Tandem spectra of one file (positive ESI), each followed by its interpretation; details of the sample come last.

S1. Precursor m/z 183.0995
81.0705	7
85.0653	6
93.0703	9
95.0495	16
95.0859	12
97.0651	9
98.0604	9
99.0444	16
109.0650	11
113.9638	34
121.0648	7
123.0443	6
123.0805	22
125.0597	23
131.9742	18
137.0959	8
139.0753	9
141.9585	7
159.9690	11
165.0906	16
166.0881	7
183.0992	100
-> Ion formula C6H11N6O+; adduct and structure open. Possibly formed in the source. RT = 1.1 min

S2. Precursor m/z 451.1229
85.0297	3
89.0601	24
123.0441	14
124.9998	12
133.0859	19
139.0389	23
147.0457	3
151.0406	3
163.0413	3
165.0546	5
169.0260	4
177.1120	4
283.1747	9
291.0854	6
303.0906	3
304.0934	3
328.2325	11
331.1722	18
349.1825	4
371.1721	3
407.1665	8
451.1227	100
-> Small ions: 139.0389 C7H7O3+, 123.0441 C7H7O2+, 89.0601 C4H9O2+. Often a marker: 89.0601 (polyethylene glycol unit); isomers are possible. RT = 1.1 min

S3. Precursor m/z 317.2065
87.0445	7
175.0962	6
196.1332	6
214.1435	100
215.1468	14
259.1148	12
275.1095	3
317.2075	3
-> Ranked ion formulas (unconfirmed): C15H29N2O5+ (score 0.66, explains 69%). Top candidate: [M+H]+ of C15H28N2O5. Under C15H29N2O5+: main product ions: 214.1435 C11H20NO3+, 196.1332 C11H18NO2+, 175.0962 C8H15O4+, 87.0445 C4H7O2+. RT = 1.1 min

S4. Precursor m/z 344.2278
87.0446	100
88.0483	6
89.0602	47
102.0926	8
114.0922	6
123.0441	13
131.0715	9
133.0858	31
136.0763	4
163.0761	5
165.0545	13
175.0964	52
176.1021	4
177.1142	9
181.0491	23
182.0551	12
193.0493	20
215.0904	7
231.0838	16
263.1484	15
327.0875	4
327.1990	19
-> [M+NH4]+ of C14H30O8, probably heptaethylene glycol, OCCOCCOCCOCCOCCOCCOCCO. Likely class: Organooxygen compounds. Estimated probability 0.80. RT = 1.1 min.
Candidates for C14H30O8 [M+NH4]+, with the chance of each: heptaethylene glycol, OCCOCCOCCOCCOCCOCCOCCO: 0.80; none of these: 0.20
Annotated peaks: 263.1484 = C12H23O6+; 175.0964 = C8H15O4+; 165.0545 = C9H9O3+; 163.0761 = C10H11O2+; 123.0441 = C7H7O2+; 89.0602 = C4H9O2+; 87.0446 = C4H7O2+

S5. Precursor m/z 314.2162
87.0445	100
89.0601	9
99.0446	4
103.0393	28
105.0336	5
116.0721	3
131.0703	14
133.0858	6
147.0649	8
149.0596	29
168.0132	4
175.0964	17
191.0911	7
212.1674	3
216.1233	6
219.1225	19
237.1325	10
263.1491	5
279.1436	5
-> Tentative composition C13H32NO7+. The call may need more than this one scan. Estimated probability 0.62. RT = 1.2 min.
Candidates for C13H28O7 [M+NH4]+, with the chance of each: hexaethylene glycol monomethyl ether, COCCOCCOCCOCCOCCOCCO: 0.18; OCCCOCCOCCOCCOCCOCCO: 0.04; none of these: 0.78
Annotated peaks: 237.1325 = C10H21O6+; 219.1225 = C10H19O5+; 216.1233 = C10H18NO4+; 149.0596 = C9H9O2+; 147.0649 = C6H11O4+; 131.0703 = C6H11O3+; 105.0336 = C7H5O+; 103.0393 = C4H7O3+; 99.0446 = C5H7O2+; 89.0601 = C4H9O2+; 87.0445 = C4H7O2+

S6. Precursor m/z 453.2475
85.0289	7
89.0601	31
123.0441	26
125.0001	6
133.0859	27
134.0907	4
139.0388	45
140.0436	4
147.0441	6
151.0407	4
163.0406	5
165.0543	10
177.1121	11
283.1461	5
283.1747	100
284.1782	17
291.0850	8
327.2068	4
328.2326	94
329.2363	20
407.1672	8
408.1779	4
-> Small ions: 139.0388 C7H7O3+, 123.0441 C7H7O2+, 89.0601 C4H9O2+, 85.0289 C4H5O2+. Often a marker: 89.0601 (polyethylene glycol unit); isomers are possible. RT = 1.2 min

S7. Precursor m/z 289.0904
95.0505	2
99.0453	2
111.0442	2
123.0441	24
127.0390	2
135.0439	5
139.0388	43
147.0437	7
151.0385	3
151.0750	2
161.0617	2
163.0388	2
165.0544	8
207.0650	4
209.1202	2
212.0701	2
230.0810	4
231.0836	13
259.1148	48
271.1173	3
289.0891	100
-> Small ions: 139.0388 C7H7O3+, 123.0441 C7H7O2+. RT = 1.2 min

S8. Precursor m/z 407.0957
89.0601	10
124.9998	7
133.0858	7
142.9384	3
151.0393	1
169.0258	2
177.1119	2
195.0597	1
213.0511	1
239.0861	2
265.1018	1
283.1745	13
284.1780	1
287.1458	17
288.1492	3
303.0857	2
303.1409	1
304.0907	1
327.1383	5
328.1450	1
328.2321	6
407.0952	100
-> Precursor loses SO3 to 327.1383. Small ions: 89.0601 C4H9O2+. Often a marker: 89.0601 (polyethylene glycol unit); isomers are possible. RT = 1.2 min

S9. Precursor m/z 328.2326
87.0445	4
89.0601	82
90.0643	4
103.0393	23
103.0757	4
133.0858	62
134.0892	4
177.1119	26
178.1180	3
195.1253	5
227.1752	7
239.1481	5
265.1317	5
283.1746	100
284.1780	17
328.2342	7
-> Tentatively CCOCCOCCOCCOCCOCCOCCO (C14H30O7, [M+NH4]+). Likely class: Organooxygen compounds. Estimated probability 0.61. RT = 1.2 min.
Candidates for C14H30O7 [M+NH4]+, with the chance of each: CCOCCOCCOCCOCCOCCOCCO: 0.61; none of these: 0.39
Annotated peaks: 328.2342 = precursor; 283.1746 = C12H27O7+; 239.1481 = C10H23O6+; 177.1119 = C8H17O4+; 103.0393 = C4H7O3+; 89.0601 = C4H9O2+; 87.0445 = C4H7O2+

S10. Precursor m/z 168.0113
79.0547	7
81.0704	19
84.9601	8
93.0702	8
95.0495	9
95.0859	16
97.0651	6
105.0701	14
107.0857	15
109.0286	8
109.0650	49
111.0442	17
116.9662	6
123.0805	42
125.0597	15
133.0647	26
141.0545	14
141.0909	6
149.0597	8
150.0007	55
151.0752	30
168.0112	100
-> Tentative composition C7H6NO2S+. Much of the strong signal is not assigned to this ion. RT = 1.2 min

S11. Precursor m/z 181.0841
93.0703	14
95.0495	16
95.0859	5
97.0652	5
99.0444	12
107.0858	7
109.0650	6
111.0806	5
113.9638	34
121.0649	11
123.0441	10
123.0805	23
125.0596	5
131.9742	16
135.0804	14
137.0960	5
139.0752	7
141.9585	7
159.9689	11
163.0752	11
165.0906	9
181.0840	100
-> Tentative composition C8H14NaO3+. The call may need more than this one scan. RT = 1.2 min

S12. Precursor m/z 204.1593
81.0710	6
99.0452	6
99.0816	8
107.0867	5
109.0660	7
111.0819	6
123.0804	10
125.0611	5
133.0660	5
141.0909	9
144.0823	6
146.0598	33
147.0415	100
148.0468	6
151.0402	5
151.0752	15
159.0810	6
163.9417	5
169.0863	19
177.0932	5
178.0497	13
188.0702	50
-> Tentative composition C10H22NO3+. The call may need more than this one scan. Much of the strong signal is not assigned to this ion. RT = 1.3 min

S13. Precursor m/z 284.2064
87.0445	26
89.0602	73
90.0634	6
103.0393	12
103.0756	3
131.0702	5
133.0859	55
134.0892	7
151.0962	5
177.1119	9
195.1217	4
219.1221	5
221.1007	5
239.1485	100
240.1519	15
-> Tentatively 3,6,9,12,15-Pentaoxaheptadecan-1-ol, CCOCCOCCOCCOCCOCCO (C12H26O6, [M+NH4]+). Likely class: Organooxygen compounds. Estimated probability 0.53. RT = 1.3 min.
Candidates for C12H26O6 [M+NH4]+, with the chance of each: 3,6,9,12,15-Pentaoxaheptadecan-1-ol, CCOCCOCCOCCOCCOCCO: 0.53; none of these: 0.47
Annotated peaks: 239.1485 = C10H23O6+; 151.0962 = C6H15O4+; 131.0702 = C6H11O3+; 103.0393 = C4H7O3+; 89.0602 = C4H9O2+; 87.0445 = C4H7O2+

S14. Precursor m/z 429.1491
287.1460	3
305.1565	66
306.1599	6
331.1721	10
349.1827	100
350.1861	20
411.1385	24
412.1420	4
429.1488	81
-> Likely formula C14H31O11P ([M+Na]+, ion C14H31NaO11P+). Estimated probability 0.89. RT = 1.3 min.
Candidates for C14H31O11P [M+Na]+, with the chance of each: O=P(O)(O)OCCOCCOCCOCCOCCOCCOCCO (in silico): 0.23; none of these: 0.77
Annotated peaks: 429.1488 = precursor; 411.1385 = C14H29NaO10P+; 349.1827 = C14H30NaO8+; 331.1721 = C14H28NaO7+; 305.1565 = C12H26NaO7+

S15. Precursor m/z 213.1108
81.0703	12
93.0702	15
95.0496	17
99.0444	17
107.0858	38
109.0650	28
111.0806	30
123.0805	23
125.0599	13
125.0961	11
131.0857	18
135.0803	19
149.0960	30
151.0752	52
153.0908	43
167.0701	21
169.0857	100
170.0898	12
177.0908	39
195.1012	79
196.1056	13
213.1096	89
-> Precursor loses H2O to 195.1012, 2 H2O to 177.0908, C2H4O2 to 153.0908, CH2O2 + H2O to 149.0960. Ranked ion formulas (unconfirmed): C11H17O4+ (score 0.89, explains 93%). Under C11H17O4+: fragments: 195.1012 C11H15O3+, 177.0908 C11H13O2+, 169.0857 C9H13O3+, 167.0701 C9H11O3+, 153.0908 C9H13O2+, 151.0752 C9H11O2+, 149.0960 C10H13O+, 135.0803 C9H11O+, 131.0857 C10H11+, 125.0961 C8H13O+, 125.0599 C7H9O2+, 123.0805 C8H11O+, 111.0806 C7H11O+, 109.0650 C7H9O+, 107.0858 C8H11+, 99.0444 C5H7O2+, 95.0496 C6H7O+, 93.0702 C7H9+, 81.0703 C6H9+. RT = 1.3 min

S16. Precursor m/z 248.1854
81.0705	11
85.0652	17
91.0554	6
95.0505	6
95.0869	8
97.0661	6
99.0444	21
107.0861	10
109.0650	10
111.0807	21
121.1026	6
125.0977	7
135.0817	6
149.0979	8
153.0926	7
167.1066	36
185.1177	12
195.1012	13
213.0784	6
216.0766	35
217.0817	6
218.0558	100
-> Tentative composition C12H26NO4+. A better scan would help confirm this. RT = 1.3 min

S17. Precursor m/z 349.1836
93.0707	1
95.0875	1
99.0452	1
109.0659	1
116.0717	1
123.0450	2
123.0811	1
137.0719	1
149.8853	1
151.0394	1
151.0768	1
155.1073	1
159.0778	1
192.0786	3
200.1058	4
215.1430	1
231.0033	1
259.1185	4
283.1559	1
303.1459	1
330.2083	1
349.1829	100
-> Tentative composition C14H30NaO8+. Another ion of the same compound would help confirm this. RT = 1.3 min

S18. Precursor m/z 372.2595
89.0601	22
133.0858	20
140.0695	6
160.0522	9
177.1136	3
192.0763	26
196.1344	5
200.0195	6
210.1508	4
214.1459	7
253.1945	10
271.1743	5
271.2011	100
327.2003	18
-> Tentative composition C16H38NO8+. A better scan would help confirm this. RT = 1.3 min

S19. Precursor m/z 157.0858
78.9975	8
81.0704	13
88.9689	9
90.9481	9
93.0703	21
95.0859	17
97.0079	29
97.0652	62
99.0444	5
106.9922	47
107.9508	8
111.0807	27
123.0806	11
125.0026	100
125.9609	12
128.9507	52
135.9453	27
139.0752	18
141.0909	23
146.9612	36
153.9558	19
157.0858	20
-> Likely formula C8H12O3 ([M+H]+, ion C8H13O3+). Much of the strong signal is not assigned to this ion. RT = 1.3 min

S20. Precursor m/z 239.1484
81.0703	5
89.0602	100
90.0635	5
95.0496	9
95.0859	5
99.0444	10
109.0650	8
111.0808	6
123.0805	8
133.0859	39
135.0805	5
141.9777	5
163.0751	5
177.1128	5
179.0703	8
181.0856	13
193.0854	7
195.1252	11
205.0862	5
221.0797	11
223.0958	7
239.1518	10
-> [M+H]+ of C10H22O6, probably pentaethylene glycol, OCCOCCOCCOCCOCCO. Likely class: Organooxygen compounds. Estimated probability 0.74. RT = 1.4 min.
Candidates for C10H22O6 [M+H]+, with the chance of each: pentaethylene glycol, OCCOCCOCCOCCOCCO: 0.74; none of these: 0.26
Annotated peaks: 177.1128 = C8H17O4+; 135.0805 = C9H11O+; 123.0805 = C8H11O+; 111.0808 = C7H11O+; 109.0650 = C7H9O+; 99.0444 = C5H7O2+; 95.0859 = C7H11+; 95.0496 = C6H7O+; 89.0602 = C4H9O2+; 81.0703 = C6H9+

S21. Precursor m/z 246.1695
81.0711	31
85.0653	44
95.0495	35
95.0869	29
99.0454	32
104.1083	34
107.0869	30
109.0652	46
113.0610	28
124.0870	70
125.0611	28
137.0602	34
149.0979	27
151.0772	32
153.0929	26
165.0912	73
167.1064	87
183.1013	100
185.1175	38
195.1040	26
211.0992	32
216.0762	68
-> Likely formula C12H20O4 ([M+NH4]+, ion C12H24NO4+). RT = 1.4 min

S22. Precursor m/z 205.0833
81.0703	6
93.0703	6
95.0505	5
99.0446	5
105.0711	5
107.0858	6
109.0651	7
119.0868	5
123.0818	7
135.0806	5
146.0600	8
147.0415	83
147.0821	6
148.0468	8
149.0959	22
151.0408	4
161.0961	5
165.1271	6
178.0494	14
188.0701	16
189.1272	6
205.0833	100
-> Tentative composition C10H14NaO3+. A better scan would help confirm this. Estimated probability 0.80. RT = 1.4 min.
Annotated peaks: 205.0833 = precursor; 147.0415 = C7H8NaO2+; 135.0806 = C9H11O+; 109.0651 = C7H9O+; 107.0858 = C8H11+; 99.0446 = C5H7O2+; 93.0703 = C7H9+; 81.0703 = C6H9+

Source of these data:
Source given for the study: drinking fountain
Instrument: Q Exactive
Preparation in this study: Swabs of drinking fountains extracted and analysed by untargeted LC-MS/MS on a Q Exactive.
Setting: public drinking fountain
Material: drinking fountain swab
Study: Wide MS Course Human Habitat Group 5
